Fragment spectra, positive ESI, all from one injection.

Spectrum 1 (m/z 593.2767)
strong (>30%): 593.2754 [C32H42NaO9+ precursor]
medium (5-30%): 533.2512 [C30H38NaO7+ loss of C2H4O2] 123.0426 591.3041 255.1207 237.1075 534.2619 181.0820 193.0825 329.1579 137.0572 279.1567 [C14H24NaO4+] 311.1462 [C14H24NaO6+] 279.1200 [C13H20NaO5+]
Best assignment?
Best ion formula, uncertain: C32H42NaO9+. This scan alone may not settle the call. Confidence 0.60. RT = 8.2 min

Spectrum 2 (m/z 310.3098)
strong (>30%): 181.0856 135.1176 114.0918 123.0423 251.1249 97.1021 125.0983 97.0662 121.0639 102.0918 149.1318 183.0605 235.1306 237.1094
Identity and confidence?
Best ion formula, uncertain: C20H40NO+. This scan alone may not settle the call. RT = 9.2 min

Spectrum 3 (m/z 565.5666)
strong (>30%): 282.2789 [C18H36NO+] 310.3099 [C20H40NO+]
medium (5-30%): 311.3150 327.3378 [C20H43N2O+] 281.2947 [C18H37N2+] 299.3074 [C18H39N2O+] 283.2832 309.3252 [C20H41N2+] 565.5690 [C36H73N2O2+ precursor] 123.0411 328.3423 223.0950 237.1085 300.3072
What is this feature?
[M+H]+ of C36H72N2O2; probably N-[2-(hexadecanoylamino)ethyl]octadecanamide, CCCCCCCCCCCCCCCCCC(=O)NCCNC(=O)CCCCCCCCCCCCCCC or a near isomer. Confidence 0.71. RT = 9.2 min.
Possible structures for C36H72N2O2 [M+H]+ (probability): N-[2-(hexadecanoylamino)ethyl]octadecanamide, CCCCCCCCCCCCCCCCCC(=O)NCCNC(=O)CCCCCCCCCCCCCCC: 0.71; other: 0.29

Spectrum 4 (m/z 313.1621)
strong (>30%): 181.0840 123.0420 183.0616 237.1073
medium (5-30%): 109.0658 [C7H9O+] 179.0682 109.1000 121.0621 97.0650 [C6H9O+] 123.0816 [C8H11O+] 111.0407 [C4H8NaO2+] 311.1466 93.0707 [C7H9+] 88.0766
Which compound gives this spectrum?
Best ion formula, uncertain: C14H26NaO6+. Confidence 0.57. RT = 9.4 min

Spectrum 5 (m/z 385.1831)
strong (>30%): 123.0420 255.1194 183.0614 121.0631
medium (5-30%): 181.0824 137.0571 237.1102 197.0803 295.1499 225.0717 [C9H14NaO5+] 179.0652 125.0227 [C6H5O3+] 121.1018 [C9H13+] 153.0867
Best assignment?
Best ion formula, uncertain: C17H30NaO8+. Confidence 0.60. RT = 9.5 min

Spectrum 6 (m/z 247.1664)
strong (>30%): 124.0872 [C6H10N3+]
medium (5-30%): 148.0859 [C8H10N3+ loss of C4H9N3] 107.0602 [C6H7N2+] 165.1145 [C8H13N4+ loss of C4H6N2] 149.0907
weak (<5%): 83.0632 125.0887
What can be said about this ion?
Best ion formula, uncertain: C12H19N6+. Confidence 0.74. RT = 9.5 min

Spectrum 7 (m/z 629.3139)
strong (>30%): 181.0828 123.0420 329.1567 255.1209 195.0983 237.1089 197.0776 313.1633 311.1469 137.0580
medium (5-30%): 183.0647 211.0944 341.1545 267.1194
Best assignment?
Candidate ion formulas, none certain: C29H50NaO13+, score 0.12. RT = 9.6 min

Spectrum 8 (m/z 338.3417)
strong (>30%): 135.1163 [C10H15+] 83.0862 [C6H11+] 97.1018 [C7H13+] 121.1014 [C9H13+] 100.0756 [C5H10NO+] 107.0859 [C8H11+] 95.0861 [C7H11+] 93.0705 [C7H9+] 338.3413 [C22H44NO+ precursor] 114.0914 [C6H12NO+] 149.1318 [C11H17+] 111.0812 [C7H11O+] 81.0697 [C6H9+] 97.0648 [C6H9O+]
Which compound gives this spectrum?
Likely formula C22H43NO ([M+H]+, ion C22H44NO+). Class: Fatty Acyls. Confidence 0.95. RT = 9.7 min

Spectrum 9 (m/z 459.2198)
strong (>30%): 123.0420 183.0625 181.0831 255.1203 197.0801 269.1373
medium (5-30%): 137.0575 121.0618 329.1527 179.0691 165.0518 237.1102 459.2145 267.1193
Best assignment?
Best ion formula, uncertain: C20H36NaO10+. This ion alone may not settle the call. Confidence 0.64. RT = 9.7 min

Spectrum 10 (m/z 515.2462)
strong (>30%): 123.0413 181.0828 195.0993 197.0780 137.0571 255.1188 237.1095
medium (5-30%): 253.1069 [C13H17O5+] 209.0793 179.0677 311.1441 [C14H24NaO6+] 183.0632 138.0631 295.1483
What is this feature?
Best ion formula, uncertain: C23H40NaO11+. This scan alone may not settle the call. Confidence 0.74. RT = 9.7 min

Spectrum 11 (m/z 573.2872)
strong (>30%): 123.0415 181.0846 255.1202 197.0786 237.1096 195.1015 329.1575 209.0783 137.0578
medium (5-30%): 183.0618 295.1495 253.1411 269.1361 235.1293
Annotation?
Candidate ion formulas, none certain: C26H46NaO12+, score 0.11. RT = 9.9 min

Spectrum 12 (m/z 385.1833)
strong (>30%): 255.1199 123.0417 183.0618 181.0823 121.0633 197.0792
medium (5-30%): 223.0925 137.0577 195.0992 237.1103 295.1528 165.0538 179.1071 [C11H15O2+] 179.0697
Annotation?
Best ion formula, uncertain: C17H30NaO8+. Confidence 0.60. RT = 9.9 min

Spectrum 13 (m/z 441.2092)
strong (>30%): 123.0417 255.1187 237.1094 181.0845 121.0619 251.1250 [C12H20NaO4+] 183.0625 197.0779 209.0779 195.0990
medium (5-30%): 193.0812 177.0881 137.0573 179.0666
Annotation?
Likely formula C20H34O9 ([M+Na]+, ion C20H34NaO9+). This scan alone may not settle the call. Confidence 0.76. RT = 10.0 min

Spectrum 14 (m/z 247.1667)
strong (>30%): 124.0871 [C6H10N3+] 148.0862 [C8H10N3+ loss of C4H9N3]
medium (5-30%): 107.0601 [C6H7N2+] 165.1155 125.0921
weak (<5%): 83.0604 [C4H7N2+]
Annotation?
Best ion formula, uncertain: C12H19N6+. Confidence 0.74. RT = 10.1 min

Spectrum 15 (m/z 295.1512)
strong (>30%): 237.1086 179.0672
medium (5-30%): 293.1321 235.1319 295.1504 293.1727 195.0982 123.0797 [C8H11O+] 121.0661 179.1043 [C9H16NaO2+] 181.0845 142.0775 123.0416 221.1171 [C13H17O3+ loss of CH7NaO2]
Best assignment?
Best ion formula, uncertain: C14H24NaO5+. Confidence 0.80. RT = 10.1 min.
Possible structures for C14H24O5 [M+Na]+ (probability): 1,2-bis[(4S)-2,2-dimethyl-1,3-dioxolan-4-yl]but-3-en-2-ol, C=CC(O)(CC1COC(C)(C)O1)C1COC(C)(C)O1: 0.16; other: 0.84

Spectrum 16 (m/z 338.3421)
strong (>30%): 97.1015 [C7H13+] 135.1166 [C10H15+] 83.0866 [C6H11+] 109.1010 [C8H13+] 97.0650 [C6H9O+] 121.1002 [C9H13+] 95.0859 [C7H11+] 100.0762 [C5H10NO+] 125.0966 [C8H13O+] 149.1325 [C11H17+] 107.0851 [C8H11+] 114.0916 [C6H12NO+] 338.3430 [C22H44NO+ precursor] 81.0707 [C6H9+]
What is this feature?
Likely formula C22H43NO ([M+H]+, ion C22H44NO+). Confidence 0.94. RT = 10.2 min

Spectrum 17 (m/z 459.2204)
strong (>30%): 123.0419 183.0615 181.0841 137.0583 197.0795 255.1196 269.1347 [C12H22NaO5+] 329.1590
medium (5-30%): 138.0641 193.0845 121.0643 165.0517 195.0974 457.2404
Best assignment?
Best ion formula, uncertain: C20H36NaO10+. This ion alone may not settle the call. Confidence 0.77. RT = 10.2 min

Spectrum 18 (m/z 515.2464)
strong (>30%): 123.0421 181.0840 137.0576 197.0782 209.0773 237.1101 195.0990 223.0932 255.1187 183.0644 513.2711
medium (5-30%): 179.1040 [C9H16NaO2+] 267.1232 193.0843
Identity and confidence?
Best ion formula, uncertain: C23H40NaO11+. This scan alone may not settle the call. Confidence 0.69. RT = 10.3 min

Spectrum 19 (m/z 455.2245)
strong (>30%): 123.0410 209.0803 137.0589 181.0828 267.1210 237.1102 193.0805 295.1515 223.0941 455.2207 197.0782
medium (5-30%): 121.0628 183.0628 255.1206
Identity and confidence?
Likely formula C21H36O9 ([M+Na]+, ion C21H36NaO9+). This scan alone may not settle the call. Confidence 0.73. RT = 10.3 min

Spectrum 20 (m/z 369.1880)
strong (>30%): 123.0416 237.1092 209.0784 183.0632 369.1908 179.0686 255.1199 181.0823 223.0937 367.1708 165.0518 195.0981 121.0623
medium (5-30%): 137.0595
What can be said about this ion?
Best ion formula, uncertain: C17H30NaO7+. This ion alone may not settle the call. Confidence 0.79. RT = 10.3 min

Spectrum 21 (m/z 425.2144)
strong (>30%): 123.0421 237.1104 181.0824 295.1502 223.0943 179.1053 425.2152 [C20H34NaO8+ precursor] 423.2374 235.1293 195.0996 255.1208 209.0799
medium (5-30%): 193.0835 293.1362 [C14H22NaO5+]
Annotation?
Likely formula C20H34O8 ([M+Na]+, ion C20H34NaO8+). Confidence 0.88. RT = 10.4 min

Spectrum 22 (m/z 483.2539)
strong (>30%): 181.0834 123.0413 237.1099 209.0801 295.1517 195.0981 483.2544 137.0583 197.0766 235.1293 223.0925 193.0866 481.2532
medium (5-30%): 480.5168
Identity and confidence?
Best ion formula, uncertain: C23H40NaO9+. This scan alone may not settle the call. Confidence 0.65. RT = 10.4 min

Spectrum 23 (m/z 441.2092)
strong (>30%): 123.0414 181.0833 237.1106 255.1192 137.0571 179.0668 237.1434 209.0768 439.2274 251.1246 [C12H20NaO4+]
medium (5-30%): 179.1047 [C9H16NaO2+] 235.1303 223.0950 197.0800
Annotation?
Likely formula C20H34O9 ([M+Na]+, ion C20H34NaO9+). This scan alone may not settle the call. Confidence 0.76. RT = 10.5 min

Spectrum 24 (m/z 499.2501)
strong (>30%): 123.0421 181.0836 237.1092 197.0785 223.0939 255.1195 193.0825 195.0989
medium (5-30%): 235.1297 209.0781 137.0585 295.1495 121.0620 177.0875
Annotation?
No annotation. RT = 10.5 min

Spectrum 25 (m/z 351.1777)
strong (>30%): 293.1347 [C14H22NaO5+ loss of C3H6O] 351.1778 [C17H28NaO6+ precursor] 349.1926 123.0420 235.0946 [C11H16NaO4+] 237.1082 223.0947
medium (5-30%): 291.1553 [C15H24NaO4+ loss of C2H4O2] 193.0845 209.0780 294.1364 233.1128 181.0827 221.1133 [C11H18NaO3+]
Which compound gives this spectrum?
Likely formula C17H28O6 ([M+Na]+, ion C17H28NaO6+). Confidence 0.81. RT = 10.6 min

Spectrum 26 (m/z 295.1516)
strong (>30%): 237.1090 179.0669 293.1363
medium (5-30%): 195.0984 295.1503 123.0419 181.0848 235.0917 123.0792 209.0750 235.1295 238.1098 205.0841 [C10H14NaO3+ loss of C4H10O2] 293.1732
What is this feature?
Best ion formula, uncertain: C14H24NaO5+. Confidence 0.80. RT = 10.6 min.
Possible structures for C14H24O5 [M+Na]+ (probability): 1,2-bis[(4S)-2,2-dimethyl-1,3-dioxolan-4-yl]but-3-en-2-ol, C=CC(O)(CC1COC(C)(C)O1)C1COC(C)(C)O1: 0.16; other: 0.84

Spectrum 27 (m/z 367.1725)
strong (>30%): 237.1100 123.0408 209.0778 179.0671 181.0824 365.1925 309.1674 223.0950 121.0607
medium (5-30%): 183.0616 367.1721 [C17H28NaO7+ precursor] 195.0981 251.1227 179.1044 [C9H16NaO2+]
What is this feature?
Likely formula C17H28O7 ([M+Na]+, ion C17H28NaO7+). This scan alone may not settle the call. Confidence 0.76. RT = 10.6 min

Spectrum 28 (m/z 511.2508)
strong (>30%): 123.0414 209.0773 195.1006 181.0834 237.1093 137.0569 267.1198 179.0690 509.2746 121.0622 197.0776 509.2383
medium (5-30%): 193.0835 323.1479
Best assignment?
Best ion formula, uncertain: C22H35N6O8+. The call may need more than this one scan. Confidence 0.56. RT = 10.7 min.
Possible structures for C22H34N6O8 [M+H]+ (probability): CC(NC(=O)C1CCCN1C(=O)CNC(=O)C1CC(O)CN1C(=O)C1CCCN1C(=O)CN)C(=O)O: 0.39; other: 0.61

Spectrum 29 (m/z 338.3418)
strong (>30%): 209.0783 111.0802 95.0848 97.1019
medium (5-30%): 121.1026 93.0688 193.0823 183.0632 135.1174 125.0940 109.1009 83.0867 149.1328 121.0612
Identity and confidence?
Composition C22H44NO+; not identified further. RT = 10.7 min

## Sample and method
Organism or sample type: Ceratotherium simum simum
MS platform: maXis
Preparation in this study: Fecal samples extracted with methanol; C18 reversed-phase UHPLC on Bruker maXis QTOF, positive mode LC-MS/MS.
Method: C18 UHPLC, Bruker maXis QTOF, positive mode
Extract: methanol
Material: feces
Project: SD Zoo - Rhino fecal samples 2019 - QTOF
